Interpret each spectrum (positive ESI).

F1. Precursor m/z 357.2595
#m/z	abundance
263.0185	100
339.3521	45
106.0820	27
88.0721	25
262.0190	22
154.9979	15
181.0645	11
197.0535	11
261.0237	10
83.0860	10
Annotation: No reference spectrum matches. Formula: undetermined. Fragments with one fitting formula: 83.0860 C6H11+. The spectrum may be mixed. tR 64 s.

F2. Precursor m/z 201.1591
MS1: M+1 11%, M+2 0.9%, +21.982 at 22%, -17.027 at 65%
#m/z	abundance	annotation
69.0695	100	C5H9+
93.0707	92	C7H9+
97.0976	80
55.0559	71
121.1047	65
79.0540	54	C6H7+
81.0708	51	C6H9+
138.1273	45	C9H16N+ (loss of CH5NO2)
97.0671	40
57.0707	31	C4H9+
Annotation: Best ion formula, uncertain: C10H21N2O2+. Another ion of the same compound would help confirm this. (p = 0.89). tR 65 s.

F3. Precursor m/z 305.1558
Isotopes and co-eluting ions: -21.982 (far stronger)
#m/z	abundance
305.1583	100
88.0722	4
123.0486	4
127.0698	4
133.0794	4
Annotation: Ion formula C12H26NaO7+; adduct and structure open. Another ion of the same compound would help confirm this. tR 65 s.

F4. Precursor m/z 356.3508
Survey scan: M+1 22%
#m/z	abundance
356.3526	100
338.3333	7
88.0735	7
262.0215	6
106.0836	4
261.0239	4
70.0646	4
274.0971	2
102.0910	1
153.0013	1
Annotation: Best ion formula, uncertain: C22H46NO2+. tR 65 s.

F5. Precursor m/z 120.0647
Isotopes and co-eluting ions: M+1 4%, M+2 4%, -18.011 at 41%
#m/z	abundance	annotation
60.0448	100	C2H6NO+ (loss of C2H4O2)
42.0361	60
43.0194	8
Annotation: Tentatively COC(=O)C(N)CO (C4H9NO3, [M+H]+). Likely class: Carboxylic acids and derivatives. (p = 0.62). tR 65 s.
Chance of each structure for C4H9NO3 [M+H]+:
  COC(=O)C(N)CO 0.62
  other 0.38

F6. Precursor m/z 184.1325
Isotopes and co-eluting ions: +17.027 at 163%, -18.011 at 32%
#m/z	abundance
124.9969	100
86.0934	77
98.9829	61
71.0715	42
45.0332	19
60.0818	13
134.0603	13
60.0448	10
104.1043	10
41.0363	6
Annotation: Ion C10H18NO2+, likely [M]+ of C10H18NO2; structure open. Much of the strong signal is not assigned to this ion. tR 66 s.

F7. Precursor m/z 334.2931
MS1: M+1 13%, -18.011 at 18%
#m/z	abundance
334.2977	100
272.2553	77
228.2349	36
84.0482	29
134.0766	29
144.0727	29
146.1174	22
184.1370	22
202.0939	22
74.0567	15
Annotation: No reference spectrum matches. Formula: undetermined. tR 66 s.

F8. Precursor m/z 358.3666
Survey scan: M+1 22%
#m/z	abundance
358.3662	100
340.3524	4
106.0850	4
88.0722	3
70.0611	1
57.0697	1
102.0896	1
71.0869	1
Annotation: Best ion formula, uncertain: C22H48NO2+. The call may need more than this one scan. tR 66 s.

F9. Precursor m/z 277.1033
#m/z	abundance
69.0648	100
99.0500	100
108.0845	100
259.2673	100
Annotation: Best ion formula, uncertain: C10H22KO6+. Another ion of the same compound would help confirm this. Much of the strong signal is not assigned to this ion. The spectrum may be mixed. tR 66 s.

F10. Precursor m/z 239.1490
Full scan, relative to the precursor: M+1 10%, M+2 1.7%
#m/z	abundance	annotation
45.0332	100	C2H5O+
89.0627	36
Annotation: Tentatively pentaethylene glycol, OCCOCCOCCOCCOCCO (C10H22O6, [M+H]+). Likely class: Organooxygen compounds. (p = 0.66). tR 67 s.
Chance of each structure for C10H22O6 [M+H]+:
  pentaethylene glycol, OCCOCCOCCOCCOCCO 0.66
  other 0.34

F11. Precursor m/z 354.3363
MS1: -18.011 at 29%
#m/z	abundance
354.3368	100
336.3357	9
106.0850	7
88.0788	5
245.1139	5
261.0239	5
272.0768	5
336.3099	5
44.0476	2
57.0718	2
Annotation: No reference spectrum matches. Formula: undetermined. Fragments with one fitting formula: 106.0850 C4H12NO2+. tR 67 s.

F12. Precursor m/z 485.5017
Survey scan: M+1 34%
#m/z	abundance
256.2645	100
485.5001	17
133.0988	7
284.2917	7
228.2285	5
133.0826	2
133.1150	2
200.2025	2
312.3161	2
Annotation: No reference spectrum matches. Formula candidates: C30H65N2O2+ (score 0.42, explains 43%). tR 67 s.

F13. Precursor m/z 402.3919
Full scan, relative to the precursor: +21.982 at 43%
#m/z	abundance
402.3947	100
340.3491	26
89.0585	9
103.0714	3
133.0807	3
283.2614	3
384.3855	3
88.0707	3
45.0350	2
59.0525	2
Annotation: Best ion formula, uncertain: C24H52NO3+. tR 68 s.

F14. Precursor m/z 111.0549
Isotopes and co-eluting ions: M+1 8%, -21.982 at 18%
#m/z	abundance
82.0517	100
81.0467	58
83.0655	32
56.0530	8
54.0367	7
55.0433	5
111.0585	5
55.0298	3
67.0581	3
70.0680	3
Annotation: Best ion formula, uncertain: C5H7N2O+. The call may need more than this one scan. (p = 0.79). tR 69 s.
Chance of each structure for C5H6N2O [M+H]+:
  2-amino-3-hydroxypyridine, Nc1ncccc1O 0.21
  3-Hydroxy-4-aminopyridine, Nc1ccncc1O 0.08
  other 0.71

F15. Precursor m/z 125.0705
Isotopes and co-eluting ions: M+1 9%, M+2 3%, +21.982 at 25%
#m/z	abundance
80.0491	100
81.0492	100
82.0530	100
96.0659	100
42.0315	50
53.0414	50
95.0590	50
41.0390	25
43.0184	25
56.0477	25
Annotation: Best ion formula, uncertain: C6H9N2O+. The call may need more than this one scan. tR 69 s.

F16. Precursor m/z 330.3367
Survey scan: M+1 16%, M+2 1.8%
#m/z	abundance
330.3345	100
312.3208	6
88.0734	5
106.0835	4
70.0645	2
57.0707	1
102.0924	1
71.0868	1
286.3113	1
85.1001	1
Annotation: Best ion formula, uncertain: C20H44NO2+. The call may need more than this one scan. tR 69 s.

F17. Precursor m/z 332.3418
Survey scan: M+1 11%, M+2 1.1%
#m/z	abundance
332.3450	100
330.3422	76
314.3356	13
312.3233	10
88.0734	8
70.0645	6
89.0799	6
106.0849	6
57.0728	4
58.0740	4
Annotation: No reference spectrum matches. Formula: undetermined. Fragments with one fitting formula: 106.0849 C4H12NO2+, 70.0645 C4H8N+. tR 69 s.

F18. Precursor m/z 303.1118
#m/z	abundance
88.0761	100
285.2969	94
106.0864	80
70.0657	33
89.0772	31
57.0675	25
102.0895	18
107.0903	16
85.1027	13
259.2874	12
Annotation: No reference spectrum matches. Formula: undetermined. Fragments with one fitting formula: 106.0864 C4H12NO2+, 88.0761 C4H10NO+, 70.0657 C4H8N+. tR 70 s.

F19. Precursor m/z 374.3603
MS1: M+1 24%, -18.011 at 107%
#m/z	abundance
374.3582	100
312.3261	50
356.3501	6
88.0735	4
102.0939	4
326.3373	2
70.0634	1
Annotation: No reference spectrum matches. Formula candidates: C22H48NO3+ (score 0.84, explains 66%). Top candidate: [M+H]+ of C22H47NO3. If C22H48NO3+: fragment formulas: 356.3501 C22H46NO2+, 312.3261 C20H42NO+. Losses from the precursor: H2O to 356.3501. tR 72 s.

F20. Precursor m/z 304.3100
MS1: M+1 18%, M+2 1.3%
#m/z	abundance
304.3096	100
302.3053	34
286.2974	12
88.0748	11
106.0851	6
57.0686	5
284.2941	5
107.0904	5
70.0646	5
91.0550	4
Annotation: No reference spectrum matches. Formula: undetermined. Fragments with one fitting formula: 91.0550 C7H7+, 88.0748 C4H10NO+, 70.0646 C4H8N+, 57.0686 C4H9+. tR 72 s.

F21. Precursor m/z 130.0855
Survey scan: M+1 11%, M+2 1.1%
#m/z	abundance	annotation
70.0646	100	C4H8N+ (loss of C2H4O2)
77.0393	2
Annotation: Best ion formula, uncertain: C6H12NO2+. (p = 0.88). tR 73 s.
Chance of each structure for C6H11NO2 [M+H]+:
  O=C(O)CC1CCCN1 0.09
  Methyl D-prolinate, COC(=O)C1CCCN1 0.06
  other 0.85

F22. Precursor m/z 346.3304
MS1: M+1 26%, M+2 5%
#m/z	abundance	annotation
284.2938	100	C18H38NO+ (loss of C2H6O2)
346.3303	89	precursor
88.0747	12	C4H10NO+
102.0881	8
328.3250	7
70.0633	4
89.0626	4
45.0323	3
Annotation: [M+H]+ of C20H43NO3; a weak lead is 2-[2-(2-hydroxyethoxy)ethyl-tetradecylamino]ethanol, CCCCCCCCCCCCCCN(CCO)CCOCCO or something close to it. Likely class: Organonitrogen compounds. (p = 0.51). tR 76 s.
Chance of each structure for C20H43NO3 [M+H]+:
  2-[2-(2-hydroxyethoxy)ethyl-tetradecylamino]ethanol, CCCCCCCCCCCCCCN(CCO)CCOCCO 0.38
  other 0.62

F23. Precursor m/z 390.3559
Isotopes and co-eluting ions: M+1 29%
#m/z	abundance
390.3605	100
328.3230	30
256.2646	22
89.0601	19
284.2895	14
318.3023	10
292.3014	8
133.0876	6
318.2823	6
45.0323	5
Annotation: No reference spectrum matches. Formula: undetermined. Fragments with one fitting formula: 89.0601 C4H9O2+, 45.0323 C2H5O+. tR 79 s.

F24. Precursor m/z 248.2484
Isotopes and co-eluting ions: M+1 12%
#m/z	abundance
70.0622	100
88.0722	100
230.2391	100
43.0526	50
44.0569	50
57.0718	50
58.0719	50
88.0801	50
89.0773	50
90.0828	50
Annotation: Best ion formula, uncertain: C14H32NO2+. The selected precursor is its M+2 isotope peak. tR 81 s.

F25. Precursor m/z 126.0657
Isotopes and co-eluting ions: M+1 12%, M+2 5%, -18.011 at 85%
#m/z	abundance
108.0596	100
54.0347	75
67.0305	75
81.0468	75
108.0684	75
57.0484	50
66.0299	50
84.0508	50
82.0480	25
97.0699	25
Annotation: Ion C5H8N3O+, likely [M+H]+ of C5H7N3O; structure open. Much of the strong signal is not assigned to this ion. tR 81 s.

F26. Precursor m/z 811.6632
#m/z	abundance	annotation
184.0761	100	C12H10NO+
185.0726	8
752.4771	8
752.5195	8
186.0719	4
628.5532	4
631.5832	4
752.5388	4
785.5555	4
785.5988	4
Annotation: A weak lead: SM 42:3;O2, C47H91N2O6P, [M+H]+. (p = 0.55) The spectrum may be mixed. tR 81 s.

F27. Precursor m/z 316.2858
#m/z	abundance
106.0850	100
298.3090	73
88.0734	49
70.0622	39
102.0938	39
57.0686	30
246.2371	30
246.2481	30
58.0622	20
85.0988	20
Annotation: Best ion formula, uncertain: C18H38NO3+. This scan alone may not settle the call. The spectrum may be mixed. tR 82 s.

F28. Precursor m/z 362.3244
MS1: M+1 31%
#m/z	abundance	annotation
362.3272	100	precursor
300.2878	79	C18H38NO2+ (loss of C2H6O2)
256.2576	21
70.0645	7	C4H8N+
88.0748	4	C4H10NO+
344.3171	3	C20H42NO3+ (loss of H2O)
132.1020	3
146.1156	3
86.0960	2
212.2300	2
Annotation: Ion C20H44NO4+, likely [M+H]+ of C20H43NO4; structure open. Likely class: Organonitrogen compounds. (p = 0.84). tR 82 s.
Chance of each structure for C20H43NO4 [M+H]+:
  CCCCCCCCCCCCN(CCOCCO)CCOCCO 0.36
  other 0.64

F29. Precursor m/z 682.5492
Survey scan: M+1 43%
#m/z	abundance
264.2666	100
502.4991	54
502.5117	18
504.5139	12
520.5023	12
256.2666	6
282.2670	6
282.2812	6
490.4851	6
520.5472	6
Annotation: Best ion formula, uncertain: C40H74NO7+. The selected precursor is its M+2 isotope peak. (p = 0.52). tR 82 s.

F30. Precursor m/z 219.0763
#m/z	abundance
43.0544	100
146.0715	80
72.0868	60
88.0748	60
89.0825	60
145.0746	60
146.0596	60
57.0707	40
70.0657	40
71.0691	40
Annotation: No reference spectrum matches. Formula: undetermined. Fragments with one fitting formula: 70.0657 C4H8N+, 57.0707 C4H9+, 43.0544 C3H7+. The spectrum may be mixed. tR 83 s.

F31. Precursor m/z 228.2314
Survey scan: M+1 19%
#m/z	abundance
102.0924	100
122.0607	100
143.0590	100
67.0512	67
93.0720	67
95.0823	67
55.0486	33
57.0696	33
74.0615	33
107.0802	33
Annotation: Best ion formula, uncertain: C14H30NO+. This scan alone may not settle the call. Much of the strong signal is not assigned to this ion. tR 83 s.

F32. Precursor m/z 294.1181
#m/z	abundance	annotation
162.0784	100
57.0686	20	C4H9+
87.0413	20
120.0738	20
135.0627	20
Annotation: Best ion formula, uncertain: C12H16N5O4+. This scan alone may not settle the call. (p = 0.69). tR 83 s.
Chance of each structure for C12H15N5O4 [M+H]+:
  C=Cc1nc2c(N)ncnc2n1C1OC(CO)C(O)C1O 0.11
  other 0.89

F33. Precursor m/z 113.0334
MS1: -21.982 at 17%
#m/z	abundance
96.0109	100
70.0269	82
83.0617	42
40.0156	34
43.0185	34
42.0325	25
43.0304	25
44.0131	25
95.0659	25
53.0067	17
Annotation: Ion formula C4H5N2O2+; adduct and structure open. This scan alone may not settle the call. Much of the strong signal is not assigned to this ion. tR 83 s.

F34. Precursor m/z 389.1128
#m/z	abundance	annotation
89.0587	100
133.0842	45
45.0351	33
90.0628	24
134.0928	20	C7H13NNa+
311.1376	20	C16H20N2NaO3+ (loss of CH2O2S)
178.1194	12	C9H17NNaO+
46.0355	8
87.0426	8	C4H7O2+
177.1063	8	C7H17N2OS+
Annotation: Best ion formula, uncertain: C17H22N2NaO5S+. Another ion of the same compound would help confirm this. (p = 0.73) The spectrum may be mixed. tR 84 s.

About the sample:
Species: Homo sapiens
Acquired on: ABI Sciex 6600 TripleTOF
Study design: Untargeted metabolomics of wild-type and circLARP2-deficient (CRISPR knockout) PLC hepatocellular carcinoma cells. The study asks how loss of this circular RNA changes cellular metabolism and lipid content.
Sample metadata: strain: PLC/PRF/5 (PLC) hepatocellular carcinoma cell line; material: Cultured cells; genotype: circLARP2 knockout; chromatography: HILIC; ACQUITY UPLC BEH Amide (100 x 2.1mm,1.7um)
Dataset: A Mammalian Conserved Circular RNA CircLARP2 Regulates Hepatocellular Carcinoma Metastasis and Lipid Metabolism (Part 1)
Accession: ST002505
